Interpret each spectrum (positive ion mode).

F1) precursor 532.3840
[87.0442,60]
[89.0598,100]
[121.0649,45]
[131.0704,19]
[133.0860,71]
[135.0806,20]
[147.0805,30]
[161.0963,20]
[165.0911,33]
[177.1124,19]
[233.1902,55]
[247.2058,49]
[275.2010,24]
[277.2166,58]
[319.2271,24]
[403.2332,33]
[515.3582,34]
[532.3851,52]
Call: Fragments: 277.2166 C18H29O2+, 87.0442 C4H7O2+. Tentatively CC(C)(C)CC(C)(C)c1ccc(OCCOCCOCCOCCOCCOCCOCCO)cc1 (C28H50O8, [M+NH4]+). Likely class: Benzene and substituted derivatives. Confidence 0.68. Retention 657 s.
Possible structures for C28H50O8 [M+NH4]+ (probability): CC(C)(C)CC(C)(C)c1ccc(OCCOCCOCCOCCOCCOCCOCCO)cc1, p=0.68 | not listed, p=0.32

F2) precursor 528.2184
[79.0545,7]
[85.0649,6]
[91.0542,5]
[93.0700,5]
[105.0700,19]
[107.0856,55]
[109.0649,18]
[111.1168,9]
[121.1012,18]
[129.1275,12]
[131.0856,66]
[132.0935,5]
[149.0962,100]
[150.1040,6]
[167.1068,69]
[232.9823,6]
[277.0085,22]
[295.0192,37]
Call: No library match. Candidate ion formulas, none certain: C23H34N3O11+ (97% of fragment height). Small ions: 167.1068 C10H15O2+, 149.0962 C10H13O+, 131.0856 C10H11+. Retention 679 s.

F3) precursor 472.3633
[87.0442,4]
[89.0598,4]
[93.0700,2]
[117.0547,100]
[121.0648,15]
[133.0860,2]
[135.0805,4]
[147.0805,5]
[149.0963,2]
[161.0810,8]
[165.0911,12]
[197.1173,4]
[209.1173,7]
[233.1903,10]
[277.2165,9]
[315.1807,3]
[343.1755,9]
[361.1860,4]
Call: Ion C26H50NO6+, likely [M+NH4]+ of C26H46O6; structure open. A better scan would help confirm this. Confidence 0.92. Retention 658 s.

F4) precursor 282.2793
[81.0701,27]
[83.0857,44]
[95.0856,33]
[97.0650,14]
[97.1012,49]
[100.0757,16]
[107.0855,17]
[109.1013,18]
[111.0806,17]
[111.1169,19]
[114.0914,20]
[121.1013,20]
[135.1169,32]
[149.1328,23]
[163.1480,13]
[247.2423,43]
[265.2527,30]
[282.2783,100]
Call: Assigned ions: 265.2527 C18H33O+, 247.2423 C18H31+, 135.1169 C10H15+, 97.1012 C7H13+, 95.0856 C7H11+, 83.0857 C6H11+. A weak lead: FA 18:1 amide, C18H35NO, [M+H]+. Confidence 0.64. Retention 677 s.

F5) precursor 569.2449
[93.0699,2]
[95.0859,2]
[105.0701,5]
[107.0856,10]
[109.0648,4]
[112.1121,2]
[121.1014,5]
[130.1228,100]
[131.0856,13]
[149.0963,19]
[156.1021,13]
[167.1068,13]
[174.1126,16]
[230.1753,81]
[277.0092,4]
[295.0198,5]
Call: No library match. No confident formula. Small ions: 174.1126 C8H16NO3+, 149.0963 C10H13O+, 130.1228 C7H16NO+. Retention 662 s.

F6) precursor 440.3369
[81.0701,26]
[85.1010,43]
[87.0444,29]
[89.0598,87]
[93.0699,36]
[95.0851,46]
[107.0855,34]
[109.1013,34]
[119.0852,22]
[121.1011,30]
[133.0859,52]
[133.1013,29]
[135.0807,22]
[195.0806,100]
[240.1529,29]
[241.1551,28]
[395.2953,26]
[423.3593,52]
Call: Ion formula probably C25H46NO5+. A better scan would help confirm this. Confidence 0.80. Retention 652 s.

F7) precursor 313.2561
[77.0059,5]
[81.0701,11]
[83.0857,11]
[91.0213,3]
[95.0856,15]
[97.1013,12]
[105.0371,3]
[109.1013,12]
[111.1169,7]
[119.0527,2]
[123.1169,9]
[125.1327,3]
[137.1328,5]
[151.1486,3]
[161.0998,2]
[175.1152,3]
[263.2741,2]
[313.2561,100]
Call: Ion formula probably C19H37OS+. Confidence 0.85. Retention 676 s.

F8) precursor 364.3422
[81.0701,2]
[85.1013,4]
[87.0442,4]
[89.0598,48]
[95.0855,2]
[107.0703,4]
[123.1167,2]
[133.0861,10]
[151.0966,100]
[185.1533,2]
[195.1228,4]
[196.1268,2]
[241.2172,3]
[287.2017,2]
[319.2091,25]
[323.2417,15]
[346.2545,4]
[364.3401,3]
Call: Main product ions: 151.0966 C6H15O4+, 87.0442 C4H7O2+, 85.1013 C6H13+. Ion C20H46NO4+, likely [M+NH4]+ of C20H42O4; structure open. Confidence 0.75. Retention 656 s.
Possible structures for C20H42O4 [M+NH4]+ (probability): 2-[2-(2-tetradecoxyethoxy)ethoxy]ethanol, CCCCCCCCCCCCCCOCCOCCOCCO, p=0.24 | not listed, p=0.76

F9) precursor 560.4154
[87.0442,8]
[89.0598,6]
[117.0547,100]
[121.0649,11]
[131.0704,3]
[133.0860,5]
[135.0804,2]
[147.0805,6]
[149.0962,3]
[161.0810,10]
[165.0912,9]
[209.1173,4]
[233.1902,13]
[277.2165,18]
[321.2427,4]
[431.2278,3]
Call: Ion formula probably C30H58NO8+. Confidence 0.53. Retention 654 s.

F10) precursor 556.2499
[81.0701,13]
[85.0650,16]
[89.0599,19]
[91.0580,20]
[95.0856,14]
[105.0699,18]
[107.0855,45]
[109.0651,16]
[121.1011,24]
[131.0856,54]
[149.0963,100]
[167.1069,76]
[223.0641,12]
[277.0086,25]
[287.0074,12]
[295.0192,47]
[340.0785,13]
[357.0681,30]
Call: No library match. No confident formula. Small ions: 167.1069 C10H15O2+, 149.0963 C10H13O+, 131.0856 C10H11+. Retention 679 s.

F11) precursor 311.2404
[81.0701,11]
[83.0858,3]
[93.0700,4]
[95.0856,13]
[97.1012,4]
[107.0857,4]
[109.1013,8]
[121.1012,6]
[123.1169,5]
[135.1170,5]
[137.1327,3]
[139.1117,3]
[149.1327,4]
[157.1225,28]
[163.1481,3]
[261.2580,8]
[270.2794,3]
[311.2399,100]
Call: Ion formula probably C19H35OS+. A better scan would help confirm this. Confidence 0.76. Retention 676 s.

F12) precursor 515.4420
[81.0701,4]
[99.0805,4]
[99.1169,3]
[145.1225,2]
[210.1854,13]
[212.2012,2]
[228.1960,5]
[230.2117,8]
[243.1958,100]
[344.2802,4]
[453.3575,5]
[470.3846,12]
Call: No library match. Candidate ion formulas, none certain: C29H59N2O5+ (95% of fragment height). Losses from the precursor: C2H7N to 470.3846. Retention 678 s.

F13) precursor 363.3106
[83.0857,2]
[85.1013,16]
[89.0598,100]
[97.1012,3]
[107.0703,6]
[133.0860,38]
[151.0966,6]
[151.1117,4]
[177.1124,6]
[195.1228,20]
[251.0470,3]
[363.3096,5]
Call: [M+H]+ of C20H42O5; a weak lead is 3,6,9,12-Tetraoxatetracosan-1-ol, CCCCCCCCCCCCOCCOCCOCCOCCO or something close to it. Likely class: Organooxygen compounds. Confidence 0.58. Retention 660 s.
Possible structures for C20H42O5 [M+H]+ (probability): 3,6,9,12-Tetraoxatetracosan-1-ol, CCCCCCCCCCCCOCCOCCOCCOCCO, p=0.30 | 2-[2-[2-[2-(3-methylundecoxy)ethoxy]ethoxy]ethoxy]ethanol, CCCCCCCCC(C)CCOCCOCCOCCOCCO, p=0.03 | not listed, p=0.67

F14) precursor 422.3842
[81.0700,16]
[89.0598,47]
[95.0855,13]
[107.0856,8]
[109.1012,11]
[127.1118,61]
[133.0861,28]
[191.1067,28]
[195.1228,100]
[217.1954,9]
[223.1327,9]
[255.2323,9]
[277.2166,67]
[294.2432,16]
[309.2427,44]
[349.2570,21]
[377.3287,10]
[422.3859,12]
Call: Ion C23H52NO5+, likely [M+NH4]+ of C23H48O5; structure open. Confidence 0.77. Retention 669 s.
Possible structures for C23H48O5 [M+NH4]+ (probability): 2-[2-[2-(2-pentadecoxyethoxy)ethoxy]ethoxy]ethanol, CCCCCCCCCCCCCCCOCCOCCOCCOCCO, p=0.52 | CC(C)CCCC(C)CCCC(C)CCOCCOCCOCCOCCO, p=0.05 | not listed, p=0.43

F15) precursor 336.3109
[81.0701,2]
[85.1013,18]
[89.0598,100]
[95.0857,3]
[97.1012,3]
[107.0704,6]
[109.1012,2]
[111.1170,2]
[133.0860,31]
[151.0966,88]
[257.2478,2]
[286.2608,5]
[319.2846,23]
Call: Fragments: 319.2846 C18H39O4+, 151.0966 C6H15O4+, 85.1013 C6H13+. Likely Triethylene Glycol Monododecyl Ether, CCCCCCCCCCCCOCCOCCOCCO or a close isomer (C18H38O4, [M+NH4]+). Likely class: Organooxygen compounds. Confidence 0.72. Retention 661 s.
Possible structures for C18H38O4 [M+NH4]+ (probability): Triethylene Glycol Monododecyl Ether, CCCCCCCCCCCCOCCOCCOCCO, p=0.72 | 2-[2-[2-(10-methylundecoxy)ethoxy]ethoxy]ethanol, CC(C)CCCCCCCCCOCCOCCOCCO, p=0.06 | 2-[2-[2-(3-methylundecoxy)ethoxy]ethoxy]ethanol, CCCCCCCCC(C)CCOCCOCCOCCO, p=0.05 | 2-[2-[2-(9-methylundecoxy)ethoxy]ethoxy]ethanol, CCC(C)CCCCCCCCOCCOCCOCCO, p=0.04 | 2-[2-[2-(5-methylundecoxy)ethoxy]ethoxy]ethanol, CCCCCCC(C)CCCCOCCOCCOCCO, p=0.03 | not listed, p=0.10

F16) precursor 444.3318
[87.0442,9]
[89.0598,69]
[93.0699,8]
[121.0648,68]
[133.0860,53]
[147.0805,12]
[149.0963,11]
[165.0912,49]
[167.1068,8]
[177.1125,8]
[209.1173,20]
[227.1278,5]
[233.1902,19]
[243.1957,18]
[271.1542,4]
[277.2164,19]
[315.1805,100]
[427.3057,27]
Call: Likely CC(C)(C)CC(C)(C)c1ccc(OCCOCCOCCOCCOCCO)cc1 (C24H42O6, [M+NH4]+). Likely class: Benzene and substituted derivatives. Confidence 0.76. Retention 653 s.
Possible structures for C24H42O6 [M+NH4]+ (probability): CC(C)(C)CC(C)(C)c1ccc(OCCOCCOCCOCCOCCO)cc1, p=0.76 | not listed, p=0.24

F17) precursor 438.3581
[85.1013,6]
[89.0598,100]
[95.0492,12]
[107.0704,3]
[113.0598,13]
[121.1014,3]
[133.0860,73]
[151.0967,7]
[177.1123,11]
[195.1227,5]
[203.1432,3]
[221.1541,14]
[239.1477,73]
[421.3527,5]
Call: Ion formula probably C26H48NO4+. Confidence 0.67. Retention 667 s.

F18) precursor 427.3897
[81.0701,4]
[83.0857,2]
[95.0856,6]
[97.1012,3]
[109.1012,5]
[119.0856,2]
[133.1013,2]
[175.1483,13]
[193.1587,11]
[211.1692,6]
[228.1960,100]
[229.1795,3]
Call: Ion formula probably C25H51N2O3+. Another ion of the same compound would help confirm this. Confidence 0.80. Retention 665 s.

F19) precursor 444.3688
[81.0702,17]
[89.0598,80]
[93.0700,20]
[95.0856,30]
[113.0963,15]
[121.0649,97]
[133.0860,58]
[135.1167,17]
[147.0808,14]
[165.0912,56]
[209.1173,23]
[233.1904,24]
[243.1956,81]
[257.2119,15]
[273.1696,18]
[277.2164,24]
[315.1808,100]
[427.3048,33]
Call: Fragments: 243.1956 C14H27O3+, 165.0912 C10H13O2+, 121.0649 C8H9O+, 95.0856 C7H11+. Ion formula probably C25H50NO5+. Confidence 0.56. Retention 679 s.

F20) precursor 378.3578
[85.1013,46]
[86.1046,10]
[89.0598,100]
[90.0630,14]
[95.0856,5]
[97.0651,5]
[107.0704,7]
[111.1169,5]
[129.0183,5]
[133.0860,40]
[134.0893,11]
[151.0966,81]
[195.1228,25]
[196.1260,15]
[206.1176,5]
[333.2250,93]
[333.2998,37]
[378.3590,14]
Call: Main product ions: 333.2998 C19H41O4+, 151.0966 C6H15O4+, 107.0704 C4H11O3+, 85.1013 C6H13+. [M+NH4]+ of C21H44O4; a weak lead is 2-[2-(2-pentadecoxyethoxy)ethoxy]ethanol, CCCCCCCCCCCCCCCOCCOCCOCCO or something close to it. Confidence 0.51. Retention 657 s.
Possible structures for C21H44O4 [M+NH4]+ (probability): 2-[2-(2-pentadecoxyethoxy)ethoxy]ethanol, CCCCCCCCCCCCCCCOCCOCCOCCO, p=0.23 | not listed, p=0.77

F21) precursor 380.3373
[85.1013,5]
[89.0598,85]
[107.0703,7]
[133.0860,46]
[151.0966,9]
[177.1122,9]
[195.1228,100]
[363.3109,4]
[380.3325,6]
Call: [M+NH4]+ of C20H42O5; a weak lead is 3,6,9,12-Tetraoxatetracosan-1-ol, CCCCCCCCCCCCOCCOCCOCCOCCO or something close to it. Likely class: Organooxygen compounds. Confidence 0.69. Retention 654 s.
Possible structures for C20H42O5 [M+NH4]+ (probability): 3,6,9,12-Tetraoxatetracosan-1-ol, CCCCCCCCCCCCOCCOCCOCCOCCO, p=0.69 | 2-[2-[2-(2-dodecan-2-yloxyethoxy)ethoxy]ethoxy]ethanol, CCCCCCCCCCC(C)OCCOCCOCCOCCO, p=0.09 | 2-[2-[2-(2-dodecan-3-yloxyethoxy)ethoxy]ethoxy]ethanol, CCCCCCCCCC(CC)OCCOCCOCCOCCO, p=0.06 | not listed, p=0.16

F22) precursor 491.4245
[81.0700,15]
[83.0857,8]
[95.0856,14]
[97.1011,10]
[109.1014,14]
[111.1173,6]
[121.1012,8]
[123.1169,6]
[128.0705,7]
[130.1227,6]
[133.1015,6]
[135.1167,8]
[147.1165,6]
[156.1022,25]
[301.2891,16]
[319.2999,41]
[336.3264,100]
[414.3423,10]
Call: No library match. No confident formula. Small ions: 156.1022 C8H14NO2+, 95.0856 C7H11+, 81.0700 C6H9+. Retention 672 s.

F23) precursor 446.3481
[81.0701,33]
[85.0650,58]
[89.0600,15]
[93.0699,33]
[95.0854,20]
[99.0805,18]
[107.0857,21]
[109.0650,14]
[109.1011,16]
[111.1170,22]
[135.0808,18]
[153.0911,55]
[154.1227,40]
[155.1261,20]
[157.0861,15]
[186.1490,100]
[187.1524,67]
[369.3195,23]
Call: Ion formula C24H48NO6+; adduct and structure open. A better scan would help confirm this. Confidence 0.97. Retention 668 s.

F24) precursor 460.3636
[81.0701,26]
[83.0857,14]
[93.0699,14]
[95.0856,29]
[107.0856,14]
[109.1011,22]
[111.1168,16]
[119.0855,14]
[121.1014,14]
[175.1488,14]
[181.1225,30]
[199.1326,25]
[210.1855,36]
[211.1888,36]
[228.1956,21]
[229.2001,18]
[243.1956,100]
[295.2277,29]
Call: Fragment formulas: 243.1956 C14H27O3+, 210.1855 C13H24NO+, 181.1225 C11H17O2+. Ion formula probably C25H50NO6+. Confidence 0.80. Retention 674 s.

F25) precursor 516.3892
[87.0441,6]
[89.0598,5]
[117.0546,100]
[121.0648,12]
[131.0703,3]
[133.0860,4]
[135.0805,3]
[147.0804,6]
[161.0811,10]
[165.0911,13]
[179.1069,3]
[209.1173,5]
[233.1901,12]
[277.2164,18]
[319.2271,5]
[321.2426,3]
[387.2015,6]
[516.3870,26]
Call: Ion formula probably C28H54NO7+. Confidence 0.55. Retention 655 s.

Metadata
Source given for the study: environmental samples
MS platform: Q Exactive
Study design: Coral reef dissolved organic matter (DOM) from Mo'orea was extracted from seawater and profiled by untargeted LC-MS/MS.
Setting: coral reef, Mo'orea
Method: Q Exactive LC-MS/MS, PPL extract
Material: seawater DOM (PPL extract)
Data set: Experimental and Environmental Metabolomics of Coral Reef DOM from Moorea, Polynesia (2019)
